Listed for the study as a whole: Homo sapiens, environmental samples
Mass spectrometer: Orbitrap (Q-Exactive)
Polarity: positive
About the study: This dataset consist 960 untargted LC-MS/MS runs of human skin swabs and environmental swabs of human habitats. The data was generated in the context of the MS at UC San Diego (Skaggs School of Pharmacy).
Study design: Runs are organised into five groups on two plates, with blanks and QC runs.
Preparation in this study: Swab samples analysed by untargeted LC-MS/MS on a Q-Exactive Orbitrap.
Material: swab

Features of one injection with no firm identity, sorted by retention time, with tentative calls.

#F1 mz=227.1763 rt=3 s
227.1752 <100>[C12H23N2O2+ precursor]  209.1653 <21>[C12H21N2O+ loss of H2O]  96.0811 <17>[C6H10N+]  114.0916 <16>[C6H12NO+]  100.1125 <7>[C6H14N+]  109.1028 <5>  123.0822 <4>  95.0870 <4>  210.1711 <3>  125.0974 <3>  81.0711 <2>  83.0865 <2>[C6H11+]  93.0709 <2>[C7H9+]  151.1136 <2>  113.1083 <2>[C6H13N2+]  133.1022 <2>  97.1024 <1>  191.1440 <1>  97.0661 <1>  79.0553 <1>[C6H7+]  167.0720 <1>  121.1023 <1>
Result: Tentative composition C12H23N2O2+. A better scan would help confirm this. (p = 0.70)

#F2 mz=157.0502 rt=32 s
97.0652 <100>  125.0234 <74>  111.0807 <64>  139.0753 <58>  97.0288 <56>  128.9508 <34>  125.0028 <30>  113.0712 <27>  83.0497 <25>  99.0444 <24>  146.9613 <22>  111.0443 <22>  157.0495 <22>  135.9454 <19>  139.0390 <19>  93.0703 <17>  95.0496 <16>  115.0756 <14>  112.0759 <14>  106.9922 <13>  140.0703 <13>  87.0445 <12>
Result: Tentative composition C7H9O4+. The call may need more than this one scan.

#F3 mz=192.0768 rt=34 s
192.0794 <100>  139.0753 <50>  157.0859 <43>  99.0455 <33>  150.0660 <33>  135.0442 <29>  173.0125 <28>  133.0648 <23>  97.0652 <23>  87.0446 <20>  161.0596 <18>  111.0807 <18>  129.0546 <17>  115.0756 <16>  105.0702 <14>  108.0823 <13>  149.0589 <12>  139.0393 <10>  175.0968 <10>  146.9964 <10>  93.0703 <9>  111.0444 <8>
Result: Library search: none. Formula: undetermined. Neutral losses: C2H2O to 150.0660. Small ions: 139.0393 C7H7O3+, 115.0756 C6H11O2+, 111.0807 C7H11O+, 111.0444 C6H7O2+, 97.0652 C6H9O+, 93.0703 C7H9+, 87.0446 C4H7O2+.
